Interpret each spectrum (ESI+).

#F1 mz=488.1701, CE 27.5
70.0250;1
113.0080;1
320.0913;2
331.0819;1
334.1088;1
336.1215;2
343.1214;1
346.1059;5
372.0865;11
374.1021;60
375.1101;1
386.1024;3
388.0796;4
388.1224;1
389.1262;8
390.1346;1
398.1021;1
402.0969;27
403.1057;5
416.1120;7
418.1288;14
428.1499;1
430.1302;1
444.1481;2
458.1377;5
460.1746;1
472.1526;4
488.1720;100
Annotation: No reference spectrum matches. Candidate ion formulas, none certain: C28H26NO7+ 0.81. The first would be C28H25NO7 as [M+H]+. If C28H26NO7+: main product ions: 418.1288 C24H20NO6+, 416.1120 C24H18NO6+, 402.0969 C23H16NO6+, 386.1024 C23H16NO5+, 374.1021 C22H16NO5+, 372.0865 C22H14NO5+.

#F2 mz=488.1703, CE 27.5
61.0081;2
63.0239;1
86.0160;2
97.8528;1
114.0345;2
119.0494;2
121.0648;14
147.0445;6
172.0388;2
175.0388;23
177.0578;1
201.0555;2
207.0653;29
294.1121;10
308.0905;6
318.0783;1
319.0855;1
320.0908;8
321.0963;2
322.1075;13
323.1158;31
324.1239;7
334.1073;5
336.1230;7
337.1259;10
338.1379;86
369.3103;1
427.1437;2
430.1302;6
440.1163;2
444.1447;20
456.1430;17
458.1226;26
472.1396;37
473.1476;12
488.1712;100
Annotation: Ion C28H26NO7+, likely [M]+ of C28H26NO7; structure open.
Assigned peaks: 121.0648 C8H9O+; 147.0445 C9H7O2+; 175.0388 C10H7O3+; 207.0653 C11H11O4+; 294.1121 C18H16NO3+; 320.0908 C19H14NO4+; 322.1075 C19H16NO4+; 323.1158 C19H17NO4+•; 324.1239 C19H18NO4+; 334.1073 C20H16NO4+; 336.1230 C20H18NO4+; 338.1379 C20H20NO4+; 430.1302 C25H20NO6+ (C3H6O lost); 444.1447 C26H22NO6+ (C2H4O lost); 456.1430 C27H22NO6+ (CH4O lost); 458.1226 C26H20NO7+ (C2H6 lost); 472.1396 C27H22NO7+ (CH4 lost); 473.1476 C27H23NO7+•; 488.1712 precursor

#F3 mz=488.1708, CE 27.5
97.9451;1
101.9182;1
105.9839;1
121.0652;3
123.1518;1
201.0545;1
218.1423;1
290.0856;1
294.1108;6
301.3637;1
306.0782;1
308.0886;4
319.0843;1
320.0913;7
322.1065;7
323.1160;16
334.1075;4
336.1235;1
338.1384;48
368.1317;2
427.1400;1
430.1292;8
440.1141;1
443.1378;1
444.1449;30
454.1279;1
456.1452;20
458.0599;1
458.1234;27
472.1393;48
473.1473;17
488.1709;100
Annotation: Ion C28H26NO7+, likely [M]+ of C28H26NO7; structure open.
Assigned peaks: 121.0652 C8H9O+; 294.1108 C15H18O6+•; 320.0913 C19H14NO4+; 322.1065 C19H16NO4+; 323.1160 C19H17NO4+•; 334.1075 C20H16NO4+; 338.1384 C20H20NO4+; 430.1292 C25H20NO6+ (C3H6O lost); 444.1449 C26H22NO6+ (C2H4O lost); 456.1452 C27H22NO6+ (CH4O lost); 458.1234 C26H20NO7+ (C2H6 lost); 472.1393 C27H22NO7+ (CH4 lost); 473.1473 C27H23NO7+•; 488.1709 precursor

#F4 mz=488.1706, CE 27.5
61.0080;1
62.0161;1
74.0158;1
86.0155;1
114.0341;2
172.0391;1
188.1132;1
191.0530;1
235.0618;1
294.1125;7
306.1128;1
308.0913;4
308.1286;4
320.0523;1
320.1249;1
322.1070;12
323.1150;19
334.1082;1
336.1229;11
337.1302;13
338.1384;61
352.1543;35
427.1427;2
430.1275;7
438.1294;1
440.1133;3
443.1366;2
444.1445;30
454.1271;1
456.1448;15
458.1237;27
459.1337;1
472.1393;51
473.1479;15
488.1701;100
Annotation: Ion C28H26NO7+, likely [M]+ of C28H26NO7; structure open.
Assigned peaks: 294.1125 C18H16NO3+; 308.0913 C18H14NO4+; 308.1286 C19H18NO3+; 322.1070 C19H16NO4+; 323.1150 C19H17NO4+•; 336.1229 C20H18NO4+; 337.1302 C20H19NO4+•; 338.1384 C20H20NO4+; 352.1543 C21H22NO4+; 430.1275 C25H20NO6+ (C3H6O lost); 440.1133 C26H18NO6+ (C2H8O lost); 444.1445 C26H22NO6+ (C2H4O lost); 456.1448 C27H22NO6+ (CH4O lost); 458.1237 C26H20NO7+ (C2H6 lost); 472.1393 C27H22NO7+ (CH4 lost); 473.1479 C27H23NO7+•; 488.1701 precursor

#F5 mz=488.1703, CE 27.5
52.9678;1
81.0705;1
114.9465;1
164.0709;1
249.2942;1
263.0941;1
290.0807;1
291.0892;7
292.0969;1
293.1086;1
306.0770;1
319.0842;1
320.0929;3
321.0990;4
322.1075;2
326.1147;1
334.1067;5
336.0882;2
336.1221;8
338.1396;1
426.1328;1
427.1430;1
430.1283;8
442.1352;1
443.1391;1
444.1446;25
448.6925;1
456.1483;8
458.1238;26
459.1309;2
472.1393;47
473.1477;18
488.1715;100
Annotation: Ion C28H26NO7+, likely [M]+ of C28H26NO7; structure open.
Assigned peaks: 291.0892 C18H13NO3+•; 320.0929 C19H14NO4+; 322.1075 C19H16NO4+; 334.1067 C20H16NO4+; 336.1221 C20H18NO4+; 430.1283 C25H20NO6+ (C3H6O lost); 444.1446 C26H22NO6+ (C2H4O lost); 458.1238 C26H20NO7+ (C2H6 lost); 472.1393 C27H22NO7+ (CH4 lost); 473.1477 C27H23NO7+•; 488.1715 precursor

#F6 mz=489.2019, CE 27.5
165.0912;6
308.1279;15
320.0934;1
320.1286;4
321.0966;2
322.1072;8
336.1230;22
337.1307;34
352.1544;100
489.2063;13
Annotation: Ion formula probably C28H29N2O6+.
Assigned peaks: 165.0912 C10H13O2+; 308.1279 C19H18NO3+; 322.1072 C19H16NO4+; 336.1230 C20H18NO4+; 337.1307 C20H19NO4+•; 352.1544 C21H22NO4+; 489.2063 precursor

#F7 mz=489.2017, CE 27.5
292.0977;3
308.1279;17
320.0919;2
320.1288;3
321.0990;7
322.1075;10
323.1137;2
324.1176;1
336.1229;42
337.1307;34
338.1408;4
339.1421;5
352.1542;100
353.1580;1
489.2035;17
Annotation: Ion formula probably C28H29N2O6+.
Assigned peaks: 308.1279 C19H18NO3+; 322.1075 C19H16NO4+; 336.1229 C20H18NO4+; 337.1307 C20H19NO4+•; 352.1542 C21H22NO4+; 489.2035 precursor

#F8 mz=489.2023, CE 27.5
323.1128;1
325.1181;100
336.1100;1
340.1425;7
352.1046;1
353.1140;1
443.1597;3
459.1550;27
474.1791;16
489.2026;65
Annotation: Ion C28H29N2O6+, likely [M+H]+ of C28H28N2O6; structure open.
Assigned peaks: 325.1181 C18H17N2O4+; 459.1550 C26H23N2O6+ (C2H6 lost); 474.1791 C27H26N2O6+•; 489.2026 precursor

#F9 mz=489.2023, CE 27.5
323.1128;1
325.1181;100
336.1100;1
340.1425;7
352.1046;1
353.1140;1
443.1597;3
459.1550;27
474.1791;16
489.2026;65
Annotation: Ion C28H29N2O6+, likely [M+H]+ of C28H28N2O6; structure open.
Assigned peaks: 325.1181 C18H17N2O4+; 459.1550 C26H23N2O6+ (C2H6 lost); 474.1791 C27H26N2O6+•; 489.2026 precursor

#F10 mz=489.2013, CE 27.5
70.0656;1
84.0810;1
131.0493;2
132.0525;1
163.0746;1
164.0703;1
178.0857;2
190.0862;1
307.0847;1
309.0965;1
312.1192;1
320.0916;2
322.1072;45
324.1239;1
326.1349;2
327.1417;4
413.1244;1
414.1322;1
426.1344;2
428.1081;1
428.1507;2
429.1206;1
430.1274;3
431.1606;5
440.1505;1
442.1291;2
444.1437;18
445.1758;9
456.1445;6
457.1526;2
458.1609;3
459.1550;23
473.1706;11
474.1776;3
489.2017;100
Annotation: Ion formula probably C28H29N2O6+.
Assigned peaks: 131.0493 C9H7O+; 178.0857 C10H12NO2+; 322.1072 C19H16NO4+; 426.1344 C26H20NO5+ (C2H9NO lost); 428.1507 C26H22NO5+ (C2H7NO lost); 430.1274 C25H20NO6+ (C3H9N lost); 431.1606 C25H23N2O5+ (C3H6O lost); 444.1437 C26H22NO6+ (C2H7N lost); 445.1758 C26H25N2O5+ (C2H4O lost); 458.1609 C27H24NO6+ (CH5N lost); 459.1550 C26H23N2O6+ (C2H6 lost); 473.1706 C27H25N2O6+ (CH4 lost); 489.2017 precursor

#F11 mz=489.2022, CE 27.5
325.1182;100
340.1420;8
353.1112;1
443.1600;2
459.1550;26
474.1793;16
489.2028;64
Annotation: Ion C28H29N2O6+, likely [M+H]+ of C28H28N2O6; structure open.
Assigned peaks: 325.1182 C18H17N2O4+; 459.1550 C26H23N2O6+ (C2H6 lost); 474.1793 C27H26N2O6+•; 489.2028 precursor

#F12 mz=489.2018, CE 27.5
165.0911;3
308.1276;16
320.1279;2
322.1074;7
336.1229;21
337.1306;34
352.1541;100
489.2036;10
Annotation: Ion formula probably C28H29N2O6+.
Assigned peaks: 308.1276 C19H18NO3+; 322.1074 C19H16NO4+; 336.1229 C20H18NO4+; 337.1306 C20H19NO4+•; 352.1541 C21H22NO4+; 489.2036 precursor

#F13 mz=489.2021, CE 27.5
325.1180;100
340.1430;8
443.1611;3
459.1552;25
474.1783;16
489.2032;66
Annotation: Ion C28H29N2O6+, likely [M+H]+ of C28H28N2O6; structure open.
Assigned peaks: 325.1180 C18H17N2O4+; 459.1552 C26H23N2O6+ (C2H6 lost); 474.1783 C27H26N2O6+•; 489.2032 precursor

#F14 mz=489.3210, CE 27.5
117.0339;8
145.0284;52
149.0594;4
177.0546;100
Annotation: Ion formula probably C29H45O6+. Likely class: Cinnamic acids and derivatives.
Assigned peaks: 117.0339 C8H5O+; 145.0284 C9H5O2+; 177.0546 C10H9O3+

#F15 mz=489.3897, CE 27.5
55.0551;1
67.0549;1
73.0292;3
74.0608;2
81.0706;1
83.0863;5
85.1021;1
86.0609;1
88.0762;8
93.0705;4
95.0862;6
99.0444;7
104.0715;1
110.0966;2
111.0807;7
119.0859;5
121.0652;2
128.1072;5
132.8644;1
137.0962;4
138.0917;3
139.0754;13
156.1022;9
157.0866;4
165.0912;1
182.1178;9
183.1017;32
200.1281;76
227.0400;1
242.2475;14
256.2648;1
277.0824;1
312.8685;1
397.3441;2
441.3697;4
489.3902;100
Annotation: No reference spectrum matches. Candidate ion formulas, none certain: C26H53N2O6+ 0.56. If C26H53N2O6+: peaks explained: 441.3697 C25H49N2O4+, 242.2475 C15H32NO+, 200.1281 C10H18NO3+, 183.1017 C10H15O3+, 182.1178 C10H16NO2+, 157.0866 C8H13O3+, 156.1022 C8H14NO2+, 139.0754 C8H11O2+, 138.0917 C8H12NO+, 137.0962 C9H13O+, 128.1072 C7H14NO+, 119.0859 C9H11+, 111.0807 C7H11O+, 99.0444 C5H7O2+, 95.0862 C7H11+, 93.0705 C7H9+, 88.0762 C4H10NO+, 83.0863 C6H11+, 73.0292 C3H5O2+.

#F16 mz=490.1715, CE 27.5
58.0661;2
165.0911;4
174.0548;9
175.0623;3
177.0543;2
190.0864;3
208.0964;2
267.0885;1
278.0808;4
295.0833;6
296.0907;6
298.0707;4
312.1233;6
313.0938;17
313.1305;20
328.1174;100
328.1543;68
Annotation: Ion C24H28NO10+, likely [M+H]+ of C24H27NO10; structure open.
Assigned peaks: 174.0548 C10H8NO2+; 278.0808 C17H12NO3+; 296.0907 C17H14NO4+; 298.0707 C16H12NO5+; 312.1233 C18H18NO4+; 313.0938 C17H15NO5+•; 313.1305 C18H19NO4+•; 328.1174 C18H18NO5+; 328.1543 C19H22NO4+

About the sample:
Species named by the depositors: Coptis chinensis
MS platform: Q Exactive
Study: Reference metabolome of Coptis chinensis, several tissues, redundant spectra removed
